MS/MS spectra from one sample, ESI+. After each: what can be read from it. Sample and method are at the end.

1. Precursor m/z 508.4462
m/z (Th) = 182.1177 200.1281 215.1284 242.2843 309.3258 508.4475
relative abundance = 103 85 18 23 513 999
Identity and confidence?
Candidate ion formulas, none certain: C30H58N3O3+ (92% of fragment height). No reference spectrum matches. RT = 9.8 min

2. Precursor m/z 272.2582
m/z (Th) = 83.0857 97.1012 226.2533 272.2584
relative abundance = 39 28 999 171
ion = - - [C15H32N+ (CH2O2 lost)] [C16H34NO2+ precursor]
Which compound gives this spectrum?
[M+H]+ of C16H33NO2; a weak lead is 2-aminohexadecanoic acid, CCCCCCCCCCCCCCC(N)C(=O)O or something close to it. Likely class: Carboxylic acids and derivatives. Estimated probability 0.52. RT = 9.8 min.
Structure candidates for C16H33NO2 [M+H]+, most likely first: 2-aminohexadecanoic acid, CCCCCCCCCCCCCCC(N)C(=O)O, p=52% | not listed, p=48%

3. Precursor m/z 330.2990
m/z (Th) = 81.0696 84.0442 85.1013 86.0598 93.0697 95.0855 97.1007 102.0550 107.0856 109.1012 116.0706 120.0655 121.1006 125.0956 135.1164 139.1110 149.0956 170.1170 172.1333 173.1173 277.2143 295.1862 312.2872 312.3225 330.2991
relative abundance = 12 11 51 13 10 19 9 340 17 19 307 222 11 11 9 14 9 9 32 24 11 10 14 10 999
ion = - - [C6H13+] - - [C7H11+] - [C4H8NO2+] [C8H11+] [C8H13+] [C5H10NO2+] [C4H10NO3+] - - - [C9H15O+] - - [C9H18NO2+] [C9H17O3+] - - - - [C19H40NO3+ precursor]
What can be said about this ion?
[M+H]+ of C19H39NO3; a weak lead is CCCCCCCCCCCCCCCNC(C(=O)O)C(C)O or something close to it. Estimated probability 0.50. RT = 9.9 min.
Structure candidates for C19H39NO3 [M+H]+, most likely first: CCCCCCCCCCCCCCCNC(C(=O)O)C(C)O, p=50% | not listed, p=50%

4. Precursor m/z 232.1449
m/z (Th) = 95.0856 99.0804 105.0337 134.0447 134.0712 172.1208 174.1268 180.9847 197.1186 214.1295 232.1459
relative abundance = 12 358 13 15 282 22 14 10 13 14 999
ion = - [C6H11O+] - - [C7H8N3+ (C6H10O lost)] - - - - - [C13H18N3O+ precursor]
What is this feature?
Best ion formula, uncertain: C13H18N3O+. Estimated probability 0.51. RT = 9.9 min.
Structure candidates for C13H17N3O [M+H]+, most likely first: N-(1H-benzimidazol-2-yl)hexanamide, CCCCCC(=O)Nc1nc2ccccc2[nH]1, p=14% | not listed, p=86%

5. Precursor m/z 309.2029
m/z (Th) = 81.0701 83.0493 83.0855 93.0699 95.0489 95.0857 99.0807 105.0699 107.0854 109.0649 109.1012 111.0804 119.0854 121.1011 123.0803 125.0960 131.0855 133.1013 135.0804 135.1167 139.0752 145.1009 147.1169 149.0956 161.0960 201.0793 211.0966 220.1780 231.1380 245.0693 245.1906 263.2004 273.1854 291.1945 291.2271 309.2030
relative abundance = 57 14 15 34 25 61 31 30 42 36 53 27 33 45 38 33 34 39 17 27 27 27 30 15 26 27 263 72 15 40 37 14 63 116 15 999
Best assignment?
Fragments with one fitting formula: 109.1012 C8H13+, 109.0649 C7H9O+, 107.0854 C8H11+, 105.0699 C8H9+, 99.0807 C6H11O+, 95.0857 C7H11+, 93.0699 C7H9+, 83.0855 C6H11+, 83.0493 C5H7O+, 81.0701 C6H9+. No formula scored well. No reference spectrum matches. RT = 9.9 min

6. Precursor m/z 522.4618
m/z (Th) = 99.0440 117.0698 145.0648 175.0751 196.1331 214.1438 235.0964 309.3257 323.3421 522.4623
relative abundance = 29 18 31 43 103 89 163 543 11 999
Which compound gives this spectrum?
Candidate ion formulas, none certain: C31H60N3O3+ (100% of fragment height). If right, neutral C31H59N3O3, [M+H]+. If C31H60N3O3+: fragments: 309.3257 C20H41N2+, 214.1438 C11H20NO3+, 196.1331 C11H18NO2+, 175.0751 C11H11O2+, 145.0648 C10H9O+, 99.0440 C5H7O2+. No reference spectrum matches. RT = 9.9 min

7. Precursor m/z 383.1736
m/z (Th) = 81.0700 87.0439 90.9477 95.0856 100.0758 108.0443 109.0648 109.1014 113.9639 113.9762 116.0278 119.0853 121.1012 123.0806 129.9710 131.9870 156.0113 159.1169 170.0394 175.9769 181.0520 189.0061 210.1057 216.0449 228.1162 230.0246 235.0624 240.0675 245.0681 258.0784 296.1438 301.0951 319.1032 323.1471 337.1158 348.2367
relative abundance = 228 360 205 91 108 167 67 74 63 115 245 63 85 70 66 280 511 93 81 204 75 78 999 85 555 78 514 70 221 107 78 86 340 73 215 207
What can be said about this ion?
Reads as iron adduct ion (FeC16H31N4O3+). A better scan would help confirm this. Estimated probability 0.63. RT = 9.9 min

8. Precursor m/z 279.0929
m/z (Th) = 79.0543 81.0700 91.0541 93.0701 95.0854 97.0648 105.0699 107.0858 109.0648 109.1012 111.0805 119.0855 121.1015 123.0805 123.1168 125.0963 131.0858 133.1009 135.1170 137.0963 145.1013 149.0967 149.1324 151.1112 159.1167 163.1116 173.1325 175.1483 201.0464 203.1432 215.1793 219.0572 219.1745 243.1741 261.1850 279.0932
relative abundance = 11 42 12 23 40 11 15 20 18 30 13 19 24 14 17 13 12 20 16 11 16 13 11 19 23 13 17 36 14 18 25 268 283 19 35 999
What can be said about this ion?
The ion is C18H16OP+. RT = 10.0 min

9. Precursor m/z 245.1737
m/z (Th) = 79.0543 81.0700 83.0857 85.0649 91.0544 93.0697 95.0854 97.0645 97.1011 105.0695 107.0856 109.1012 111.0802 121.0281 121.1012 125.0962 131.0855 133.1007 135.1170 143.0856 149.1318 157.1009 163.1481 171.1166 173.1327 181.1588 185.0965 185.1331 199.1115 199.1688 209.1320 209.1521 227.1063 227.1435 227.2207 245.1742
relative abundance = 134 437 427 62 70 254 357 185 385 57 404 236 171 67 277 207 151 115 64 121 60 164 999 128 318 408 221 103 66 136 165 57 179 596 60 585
ion = [C6H7+] [C6H9+] [C6H11+] [C5H9O+] [C7H7+] [C7H9+] [C7H11+] [C6H9O+] [C7H13+] [C8H9+] [C8H11+] [C8H13+] [C7H11O+] - [C9H13+] [C8H13O+] [C10H11+] [C10H13+] [C10H15+] [C11H11+] [C11H17+ (C2H8O4 lost)] [C12H13+ (CH12O4 lost)] [C12H19+ (CH6O4 lost)] - [C13H17+ (H8O4 lost)] [C12H21O+ (CH2O2 + H2O lost)] - - - [C12H23O2+ (CH2O2 lost)] - - - - - [C13H25O4+ precursor]
Which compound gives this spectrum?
[M+H]+ of C13H24O4; a weak lead is Brassylic acid, O=C(O)CCCCCCCCCCCC(=O)O or something close to it. Likely class: Fatty Acyls. Estimated probability 0.60. RT = 10.0 min.
Structure candidates for C13H24O4 [M+H]+, most likely first: Brassylic acid, O=C(O)CCCCCCCCCCCC(=O)O, p=60% | not listed, p=40%

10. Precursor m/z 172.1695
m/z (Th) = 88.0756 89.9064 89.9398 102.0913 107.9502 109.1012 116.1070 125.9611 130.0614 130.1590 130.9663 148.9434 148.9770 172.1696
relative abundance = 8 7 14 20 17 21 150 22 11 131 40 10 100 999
ion = [C4H10NO+ (C6H12 lost)] - - [C5H12NO+ (C5H10 lost)] - [C8H13+ (C2H9NO lost)] [C6H14NO+ (C4H8 lost)] - - [C8H20N+ (C2H2O lost)] - - - [C10H22NO+ precursor]
Best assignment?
[M+H]+ of C10H21NO; best candidate, uncertain: N,N-Dibutylacetamide, CCCCN(CCCC)C(C)=O. A better scan would help confirm this. Estimated probability 0.61. RT = 10.0 min.
Structure candidates for C10H21NO [M+H]+, most likely first: N,N-Dibutylacetamide, CCCCN(CCCC)C(C)=O, p=61% | not listed, p=39%

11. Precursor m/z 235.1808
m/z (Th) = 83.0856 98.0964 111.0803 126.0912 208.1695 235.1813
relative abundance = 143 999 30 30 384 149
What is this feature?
Mass differences fit HCN to 208.1695. Candidate ion formulas, none certain: C14H23N2O+ (91% of fragment height). If right, neutral C14H22N2O, [M+H]+. If C14H23N2O+: main product ions: 208.1695 C13H22NO+, 98.0964 C6H12N+, 83.0856 C6H11+. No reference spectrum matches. RT = 10.1 min

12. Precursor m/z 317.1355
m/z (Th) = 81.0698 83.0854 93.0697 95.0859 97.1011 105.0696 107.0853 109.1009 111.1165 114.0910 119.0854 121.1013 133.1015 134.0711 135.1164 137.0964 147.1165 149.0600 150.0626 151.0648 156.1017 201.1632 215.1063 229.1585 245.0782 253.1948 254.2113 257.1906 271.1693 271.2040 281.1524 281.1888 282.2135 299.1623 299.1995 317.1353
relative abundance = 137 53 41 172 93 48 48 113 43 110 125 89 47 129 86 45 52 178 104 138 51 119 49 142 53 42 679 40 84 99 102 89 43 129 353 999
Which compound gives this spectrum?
Best ion formula, uncertain: C13H21N2O7+. This spectrum alone may not be enough to confirm it. RT = 10.1 min

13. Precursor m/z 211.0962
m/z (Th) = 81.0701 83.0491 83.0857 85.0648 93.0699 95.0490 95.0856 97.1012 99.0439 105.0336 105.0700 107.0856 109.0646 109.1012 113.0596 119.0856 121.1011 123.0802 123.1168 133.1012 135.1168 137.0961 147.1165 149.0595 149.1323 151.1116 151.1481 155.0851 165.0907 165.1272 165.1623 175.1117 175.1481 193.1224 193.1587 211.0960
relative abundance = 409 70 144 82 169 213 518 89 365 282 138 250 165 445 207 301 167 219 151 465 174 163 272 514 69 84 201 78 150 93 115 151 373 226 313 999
ion = [C6H9+] [C5H7O+] [C6H11+] [C5H9O+] [C7H9+] [C6H7O+] [C7H11+] [C7H13+] [C5H7O2+] [C7H5O+] [C8H9+] [C8H11+] [C7H9O+] [C8H13+] [C6H9O2+ (C5H6O2 lost)] [C9H11+ (C2H4O4 lost)] [C9H13+ (C2H2O4 lost)] [C8H11O+ (C3H4O3 lost)] [C9H15+ (C2O4 lost)] [C10H13+ (CH2O4 lost)] - [C9H13O+ (C2H2O3 lost)] - [C9H9O2+ (C2H6O2 lost)] - - - - [C10H13O2+ (CH2O2 lost)] - - - - - - [C11H15O4+ precursor]
Which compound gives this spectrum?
[M+H]+ of C11H14O4; a weak lead is 2-(2-Hydroxyethoxy)ethyl benzoate, O=C(OCCOCCO)c1ccccc1 or something close to it. Likely class: Benzene and substituted derivatives. Estimated probability 0.50. RT = 10.1 min.
Structure candidates for C11H14O4 [M+H]+, most likely first: 2-(2-Hydroxyethoxy)ethyl benzoate, O=C(OCCOCCO)c1ccccc1, p=35% | not listed, p=65%

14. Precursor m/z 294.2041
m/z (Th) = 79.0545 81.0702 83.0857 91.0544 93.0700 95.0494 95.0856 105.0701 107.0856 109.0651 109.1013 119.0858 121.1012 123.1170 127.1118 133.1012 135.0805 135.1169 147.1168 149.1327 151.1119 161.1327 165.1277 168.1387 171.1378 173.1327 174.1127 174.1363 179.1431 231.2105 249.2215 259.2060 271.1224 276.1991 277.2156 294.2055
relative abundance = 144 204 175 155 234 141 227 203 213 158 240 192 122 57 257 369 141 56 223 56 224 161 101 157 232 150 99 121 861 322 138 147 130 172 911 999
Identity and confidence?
Fragments with one fitting formula: 174.1127 C8H16NO3+, 168.1387 C10H18NO+, 123.1170 C9H15+, 109.1013 C8H13+, 95.0856 C7H11+, 93.0700 C7H9+, 91.0544 C7H7+, 83.0857 C6H11+, 81.0702 C6H9+, 79.0545 C6H7+. Often a marker: 91.0544 (benzyl or tropylium); isomers are possible. No formula scored well. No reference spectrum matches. RT = 10.1 min

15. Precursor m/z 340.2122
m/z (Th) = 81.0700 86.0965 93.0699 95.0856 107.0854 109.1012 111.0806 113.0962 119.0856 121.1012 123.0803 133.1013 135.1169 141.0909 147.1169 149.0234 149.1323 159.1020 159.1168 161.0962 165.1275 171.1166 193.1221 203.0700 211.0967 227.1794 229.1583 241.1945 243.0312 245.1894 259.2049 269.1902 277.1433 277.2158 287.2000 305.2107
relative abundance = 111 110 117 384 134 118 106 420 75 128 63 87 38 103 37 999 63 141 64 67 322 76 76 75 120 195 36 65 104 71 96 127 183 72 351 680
ion = [C6H9+] - [C7H9+] [C7H11+] [C8H11+] [C8H13+] [C7H11O+] [C7H13O+] [C9H11+] [C9H13+] [C8H11O+] [C10H13+] - [C8H13O2+] - [C8H5O3+] [C11H17+] [C8H15O3+] [C12H15+] [C11H13O+] [C11H17O+] [C13H15+] [C12H17O2+] - [C11H15O4+] [C17H23+] - - - [C17H25O+ (CH5NO4 lost)] - - [C16H21O4+ (C2H9NO lost)] - - -
Annotation?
Ion C18H30NO5+, likely [M+NH4]+ of C18H26O5; structure open. Likely class: Benzene and substituted derivatives. Estimated probability 0.89. RT = 10.2 min
